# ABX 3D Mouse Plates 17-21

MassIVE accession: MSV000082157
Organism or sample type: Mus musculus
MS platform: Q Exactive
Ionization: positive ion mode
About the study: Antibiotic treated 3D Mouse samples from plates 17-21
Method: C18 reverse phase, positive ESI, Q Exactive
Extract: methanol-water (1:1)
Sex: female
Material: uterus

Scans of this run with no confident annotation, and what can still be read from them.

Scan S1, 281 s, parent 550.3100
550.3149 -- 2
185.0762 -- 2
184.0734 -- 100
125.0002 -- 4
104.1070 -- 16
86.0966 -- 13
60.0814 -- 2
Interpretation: Fragments with one fitting formula: 104.1070 C5H14NO+, 86.0966 C5H12N+. Candidate ion formulas, none certain: C26H45N3NaO8+ 0.15. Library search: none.

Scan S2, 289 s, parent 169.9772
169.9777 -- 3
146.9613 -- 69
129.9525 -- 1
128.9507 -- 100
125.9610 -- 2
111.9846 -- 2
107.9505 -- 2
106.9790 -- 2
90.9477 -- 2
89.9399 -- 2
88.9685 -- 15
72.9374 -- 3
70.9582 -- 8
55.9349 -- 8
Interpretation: Likely inorganic or metal-containing ion.

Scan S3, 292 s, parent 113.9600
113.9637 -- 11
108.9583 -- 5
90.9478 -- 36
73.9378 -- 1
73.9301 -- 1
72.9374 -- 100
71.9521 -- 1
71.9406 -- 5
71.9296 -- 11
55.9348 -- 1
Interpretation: Likely inorganic or metal-containing ion.

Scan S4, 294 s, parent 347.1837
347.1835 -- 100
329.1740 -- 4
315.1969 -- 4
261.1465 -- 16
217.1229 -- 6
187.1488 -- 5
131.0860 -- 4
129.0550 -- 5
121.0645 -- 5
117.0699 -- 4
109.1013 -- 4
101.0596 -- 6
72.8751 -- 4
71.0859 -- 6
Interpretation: Ion formula probably C18H28NaO5+. This scan alone may not settle the call.
Peaks:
  m/z 71.0859 C5H11+
  m/z 101.0596 C5H9O2+
  m/z 109.1013 C8H13+
  m/z 117.0699 C9H9+
  m/z 121.0645 C8H9O+
  m/z 129.0550 C6H9O3+
  m/z 131.0860 C10H11+
  m/z 187.1488 C14H19+ (C4H9NaO5 lost)
  m/z 217.1229 C14H17O2+ (C4H11NaO3 lost)
  m/z 261.1465 C14H22NaO3+ (C4H6O2 lost)
  m/z 347.1835 C18H28NaO5+ precursor

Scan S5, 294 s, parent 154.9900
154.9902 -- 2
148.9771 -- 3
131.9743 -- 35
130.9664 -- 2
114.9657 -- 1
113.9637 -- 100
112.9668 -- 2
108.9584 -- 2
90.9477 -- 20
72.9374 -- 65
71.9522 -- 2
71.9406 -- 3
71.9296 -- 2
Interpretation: Likely inorganic or metal-containing ion.

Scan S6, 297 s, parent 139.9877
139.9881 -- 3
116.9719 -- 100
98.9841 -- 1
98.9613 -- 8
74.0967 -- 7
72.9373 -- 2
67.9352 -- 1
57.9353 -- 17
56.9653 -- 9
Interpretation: Likely inorganic or metal-containing ion.

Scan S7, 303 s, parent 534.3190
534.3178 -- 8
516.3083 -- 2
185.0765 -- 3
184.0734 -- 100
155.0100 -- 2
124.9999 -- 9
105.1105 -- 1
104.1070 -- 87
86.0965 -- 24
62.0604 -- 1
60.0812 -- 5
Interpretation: Likely the lipid PC 18:2 (C26H48NO8P, [M+H]+).
Peaks:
  m/z 60.0812 C3H10N+
  m/z 86.0965 C5H12N+
  m/z 104.1070 C5H14NO+
  m/z 124.9999 C2H6O4P+
  m/z 184.0734 C5H15NO4P+
  m/z 534.3178 C26H49NO8P+ precursor

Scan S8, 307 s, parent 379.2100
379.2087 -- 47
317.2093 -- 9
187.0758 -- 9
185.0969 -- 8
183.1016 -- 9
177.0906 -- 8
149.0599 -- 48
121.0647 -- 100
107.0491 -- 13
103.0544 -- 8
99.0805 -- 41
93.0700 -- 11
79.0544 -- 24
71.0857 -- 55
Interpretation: Ion formula probably C19H32NaO6+. This scan alone may not settle the call.
Peaks:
  m/z 71.0857 C5H11+
  m/z 79.0544 C6H7+
  m/z 93.0700 C7H9+
  m/z 99.0805 C6H11O+
  m/z 103.0544 C8H7+
  m/z 107.0491 C7H7O+
  m/z 121.0647 C8H9O+
  m/z 149.0599 C9H9O2+
  m/z 177.0906 C11H13O2+
  m/z 183.1016 C10H15O3+ (C9H17NaO3 lost)
  m/z 185.0969 C13H13O+ (C6H19NaO5 lost)
  m/z 187.0758 C12H11O2+ (C7H21NaO4 lost)
  m/z 317.2093 C18H30NaO3+ (CH2O3 lost)
  m/z 379.2087 C19H32NaO6+ precursor
